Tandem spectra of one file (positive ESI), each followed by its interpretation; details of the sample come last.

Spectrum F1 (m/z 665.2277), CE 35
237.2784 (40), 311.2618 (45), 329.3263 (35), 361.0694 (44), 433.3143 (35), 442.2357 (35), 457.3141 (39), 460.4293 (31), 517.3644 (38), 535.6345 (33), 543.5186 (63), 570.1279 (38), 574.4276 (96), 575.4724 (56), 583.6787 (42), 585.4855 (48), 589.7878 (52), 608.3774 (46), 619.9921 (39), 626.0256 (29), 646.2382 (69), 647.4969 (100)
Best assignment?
Ion formula probably C28H41O18+. This scan alone may not settle the call. Some main peaks are unassigned, so the spectrum may be mixed. RT 2118 s.

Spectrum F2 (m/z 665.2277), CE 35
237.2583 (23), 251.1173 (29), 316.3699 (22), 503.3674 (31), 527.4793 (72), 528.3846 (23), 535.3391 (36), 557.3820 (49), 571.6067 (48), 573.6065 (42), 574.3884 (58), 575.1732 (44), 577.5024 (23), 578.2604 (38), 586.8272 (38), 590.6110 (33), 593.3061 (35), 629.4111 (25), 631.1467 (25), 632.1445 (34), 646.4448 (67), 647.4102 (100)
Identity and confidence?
Ion formula probably C28H41O18+. This scan alone may not settle the call. Some main peaks are unassigned, so the spectrum may be mixed. RT 2121 s.

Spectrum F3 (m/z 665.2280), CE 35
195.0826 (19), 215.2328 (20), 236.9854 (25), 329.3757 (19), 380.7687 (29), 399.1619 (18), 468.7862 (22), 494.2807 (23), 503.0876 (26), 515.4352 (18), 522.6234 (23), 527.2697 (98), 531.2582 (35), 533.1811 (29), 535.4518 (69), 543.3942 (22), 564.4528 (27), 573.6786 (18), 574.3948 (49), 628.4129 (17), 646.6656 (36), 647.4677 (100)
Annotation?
Ion formula probably C28H41O18+. This scan alone may not settle the call. Some main peaks are unassigned, so the spectrum may be mixed. RT 2123 s.

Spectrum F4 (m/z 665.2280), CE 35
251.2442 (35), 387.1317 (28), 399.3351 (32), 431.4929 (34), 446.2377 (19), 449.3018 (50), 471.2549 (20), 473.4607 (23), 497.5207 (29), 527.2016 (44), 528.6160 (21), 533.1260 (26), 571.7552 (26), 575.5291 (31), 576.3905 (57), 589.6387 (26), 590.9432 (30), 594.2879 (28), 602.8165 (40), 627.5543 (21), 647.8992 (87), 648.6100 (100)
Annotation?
Ion formula probably C28H41O18+. This scan alone may not settle the call. Some main peaks are unassigned, so the spectrum may be mixed. RT 2124 s.

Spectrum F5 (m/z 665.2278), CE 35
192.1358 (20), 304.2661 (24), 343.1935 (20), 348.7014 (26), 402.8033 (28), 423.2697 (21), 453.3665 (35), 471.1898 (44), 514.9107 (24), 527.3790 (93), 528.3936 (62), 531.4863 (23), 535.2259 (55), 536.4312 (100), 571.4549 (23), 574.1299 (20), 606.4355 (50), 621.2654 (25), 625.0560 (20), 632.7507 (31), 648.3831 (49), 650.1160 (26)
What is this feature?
Ion formula probably C28H41O18+. This scan alone may not settle the call. Some main peaks are unassigned, so the spectrum may be mixed. RT 2125 s.

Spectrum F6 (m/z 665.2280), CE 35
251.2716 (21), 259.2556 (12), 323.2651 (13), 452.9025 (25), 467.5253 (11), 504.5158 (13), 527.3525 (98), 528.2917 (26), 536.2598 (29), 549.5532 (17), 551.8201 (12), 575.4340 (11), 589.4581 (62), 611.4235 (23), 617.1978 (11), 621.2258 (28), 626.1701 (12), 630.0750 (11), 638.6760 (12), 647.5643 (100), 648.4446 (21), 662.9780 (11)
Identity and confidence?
Ion formula probably C28H41O18+. This scan alone may not settle the call. Some main peaks are unassigned, so the spectrum may be mixed. RT 2128 s.

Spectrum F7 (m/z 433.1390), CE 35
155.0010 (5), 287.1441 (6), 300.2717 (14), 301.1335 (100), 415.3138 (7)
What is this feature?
Formula candidates: C24H21N2O6+, score 0.30. RT 2133 s.

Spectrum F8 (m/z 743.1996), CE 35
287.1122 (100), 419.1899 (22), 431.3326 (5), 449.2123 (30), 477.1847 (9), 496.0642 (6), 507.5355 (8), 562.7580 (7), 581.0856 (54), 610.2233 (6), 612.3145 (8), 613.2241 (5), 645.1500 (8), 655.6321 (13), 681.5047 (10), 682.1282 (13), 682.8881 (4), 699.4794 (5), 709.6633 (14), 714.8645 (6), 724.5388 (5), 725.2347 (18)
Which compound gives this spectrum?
Formula candidates: C43H32N2NaO9+, score 0.14. RT 2138 s.

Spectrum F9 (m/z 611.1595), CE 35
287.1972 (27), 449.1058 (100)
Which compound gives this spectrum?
Ion formula probably C27H31O16+. RT 2155 s.

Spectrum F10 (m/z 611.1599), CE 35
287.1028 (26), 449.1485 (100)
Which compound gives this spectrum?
Ion formula probably C27H31O16+. This scan alone may not settle the call. RT 2159 s.

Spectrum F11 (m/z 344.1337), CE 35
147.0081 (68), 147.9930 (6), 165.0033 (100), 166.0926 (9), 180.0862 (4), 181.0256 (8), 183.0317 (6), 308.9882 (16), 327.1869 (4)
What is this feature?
Formula candidates: C15H22NO8+, score 0.54. Top candidate: [M+NH4]+ of C15H18O8. Assuming C15H22NO8+: assigned ions: 180.0862 C6H14NO5+, 165.0033 C4H5O7+. RT 2160 s.

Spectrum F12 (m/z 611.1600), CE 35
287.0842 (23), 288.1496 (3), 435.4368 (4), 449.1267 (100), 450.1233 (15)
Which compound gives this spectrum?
Composition C27H31O16+; not identified further. This scan alone may not settle the call. RT 2169 s.

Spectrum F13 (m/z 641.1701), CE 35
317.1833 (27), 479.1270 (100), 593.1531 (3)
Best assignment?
Ion formula probably C28H33O17+. This scan alone may not settle the call. RT 2181 s.

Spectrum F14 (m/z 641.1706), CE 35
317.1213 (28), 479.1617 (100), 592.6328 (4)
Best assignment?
Ion formula probably C28H33O17+. This scan alone may not settle the call. RT 2186 s.

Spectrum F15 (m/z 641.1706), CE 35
317.1284 (21), 479.1386 (100, C19H27O14+), 480.1537 (13)
Annotation?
Ion formula probably C28H33O17+. This scan alone may not settle the call. (p = 0.70). RT 2187 s.
Structure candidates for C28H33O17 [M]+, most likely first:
  Petunidin 3,5-O-diglucoside, COc1cc(-c2[o+]c3cc(O)cc(OC4OC(CO)C(O)C(O)C4O)c3cc2OC2OC(CO)C(O)C(O)C2O)cc(O)c1O: 0.17
  other: 0.83

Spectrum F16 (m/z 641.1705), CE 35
317.0911 (29), 479.0964 (100, C25H19O10+)
Which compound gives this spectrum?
Ion formula probably C28H33O17+. This scan alone may not settle the call. (p = 0.74). RT 2191 s.

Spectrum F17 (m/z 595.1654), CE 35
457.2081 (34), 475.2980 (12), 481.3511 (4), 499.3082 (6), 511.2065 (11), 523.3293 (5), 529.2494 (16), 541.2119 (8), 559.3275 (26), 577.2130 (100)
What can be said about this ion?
Ion formula probably C27H31O15+. Some main peaks are unassigned, so the spectrum may be mixed. RT 2192 s.

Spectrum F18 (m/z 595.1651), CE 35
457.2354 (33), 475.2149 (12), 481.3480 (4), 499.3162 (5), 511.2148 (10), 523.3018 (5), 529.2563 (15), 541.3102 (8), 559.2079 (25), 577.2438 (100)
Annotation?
Ion formula probably C27H31O15+. This scan alone may not settle the call. Some main peaks are unassigned, so the spectrum may be mixed. RT 2196 s.

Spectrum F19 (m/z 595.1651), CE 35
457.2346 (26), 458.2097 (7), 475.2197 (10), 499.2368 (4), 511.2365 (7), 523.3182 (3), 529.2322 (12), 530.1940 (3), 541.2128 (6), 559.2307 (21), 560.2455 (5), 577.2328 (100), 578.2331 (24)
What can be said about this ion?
Ion formula probably C27H31O15+. This scan alone may not settle the call. Some main peaks are unassigned, so the spectrum may be mixed. RT 2196 s.

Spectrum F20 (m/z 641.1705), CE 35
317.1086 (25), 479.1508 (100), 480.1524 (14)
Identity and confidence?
Ion formula probably C28H33O17+. This scan alone may not settle the call. RT 2197 s.

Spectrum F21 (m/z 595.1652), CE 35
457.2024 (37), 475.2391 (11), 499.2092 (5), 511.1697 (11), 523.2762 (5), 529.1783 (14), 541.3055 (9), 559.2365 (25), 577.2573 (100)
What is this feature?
Ion formula probably C27H31O15+. This scan alone may not settle the call. Some main peaks are unassigned, so the spectrum may be mixed. RT 2200 s.

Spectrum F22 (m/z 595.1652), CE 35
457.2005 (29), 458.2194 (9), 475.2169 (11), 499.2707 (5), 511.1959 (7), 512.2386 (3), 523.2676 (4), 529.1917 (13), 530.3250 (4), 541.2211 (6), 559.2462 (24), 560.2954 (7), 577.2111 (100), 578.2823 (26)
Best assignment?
Ion formula probably C27H31O15+. This scan alone may not settle the call. Some main peaks are unassigned, so the spectrum may be mixed. RT 2201 s.

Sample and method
Listed for the study as a whole: Petroselinum crispum, blank sample
MS platform: LTQ-FT (Thermo Fisher Scientific)
Run details: cultivar: Paramount; tissue: root; treatment: cultivation shelf grown, 15N labeled; organism: Petroselinum crispum
Dataset: LC-MS analysis of parsley
